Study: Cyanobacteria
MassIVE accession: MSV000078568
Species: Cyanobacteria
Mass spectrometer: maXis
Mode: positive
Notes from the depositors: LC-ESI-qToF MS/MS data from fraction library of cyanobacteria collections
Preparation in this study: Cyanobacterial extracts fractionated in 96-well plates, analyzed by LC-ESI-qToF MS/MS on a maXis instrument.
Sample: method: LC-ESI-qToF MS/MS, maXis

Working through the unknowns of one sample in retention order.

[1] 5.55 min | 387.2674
large: [158.059 [C10H8NO+], 224.199 [C14H26NO+], 369.253 [C23H33N2O2+ loss of H2O], 387.263 [precursor]]
small: [126.095, 128.049 [C9H6N+], 130.066 [C9H8N+], 138.090 [C8H12NO+], 146.060 [C9H8NO+], 147.065, 159.060, 175.087 [C10H11N2O+], 177.161 [C8H21N2O2+], 195.170, 225.200, 302.205, 370.257, 385.239]
Assignment: Tentative composition C23H35N2O3+.

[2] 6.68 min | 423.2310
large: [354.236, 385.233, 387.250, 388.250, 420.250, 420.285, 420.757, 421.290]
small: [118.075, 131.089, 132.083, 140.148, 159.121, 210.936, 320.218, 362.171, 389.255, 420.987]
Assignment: Tentative composition C22H37ClNaO4+. A better scan would help confirm this. Some main peaks are unassigned, so the spectrum may be mixed.

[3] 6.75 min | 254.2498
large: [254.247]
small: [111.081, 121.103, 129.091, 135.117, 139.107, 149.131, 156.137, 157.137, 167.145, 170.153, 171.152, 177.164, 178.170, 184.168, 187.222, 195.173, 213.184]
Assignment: Tentative composition C16H32NO+. A better scan would help confirm this.

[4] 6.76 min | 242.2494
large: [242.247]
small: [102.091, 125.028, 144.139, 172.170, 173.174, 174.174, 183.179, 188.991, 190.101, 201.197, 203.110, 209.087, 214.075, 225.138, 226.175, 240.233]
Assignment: [M+H]+ of C15H31NO; a weak lead is N-pentyldecanamide, CCCCCCCCCC(=O)NCCCCC or something close to it.

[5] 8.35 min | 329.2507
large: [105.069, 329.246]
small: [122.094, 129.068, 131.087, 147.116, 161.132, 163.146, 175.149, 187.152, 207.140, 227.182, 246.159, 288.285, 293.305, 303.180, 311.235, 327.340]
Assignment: Tentative composition C22H33O2+.

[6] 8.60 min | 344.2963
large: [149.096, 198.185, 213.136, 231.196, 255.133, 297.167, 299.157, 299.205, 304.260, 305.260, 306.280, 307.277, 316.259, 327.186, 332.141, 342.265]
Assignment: Tentative composition C23H38NO+. A better scan would help confirm this.

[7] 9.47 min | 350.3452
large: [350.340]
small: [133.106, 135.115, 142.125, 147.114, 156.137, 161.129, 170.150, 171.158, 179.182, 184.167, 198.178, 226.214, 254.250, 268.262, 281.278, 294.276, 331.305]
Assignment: A weak lead: FA 18:2 amide of isoamylamine, C23H43NO, [M+H]+.

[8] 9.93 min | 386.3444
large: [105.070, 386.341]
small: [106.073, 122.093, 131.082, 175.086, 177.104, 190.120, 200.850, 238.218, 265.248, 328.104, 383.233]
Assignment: A weak lead: FA 18:1 amide of phenethylamine, C26H43NO, [M+H]+.

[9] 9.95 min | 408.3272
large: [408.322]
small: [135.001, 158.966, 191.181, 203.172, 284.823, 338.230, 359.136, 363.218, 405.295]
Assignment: Tentative composition C26H43NNaO+. Another ion of the same compound would help confirm this.

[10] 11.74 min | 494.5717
large: [494.567 [precursor]]
small: [226.950, 242.282 [C16H36N+], 270.314 [C18H40N+]]
Assignment: Tentative composition C34H72N+. A better scan would help confirm this.
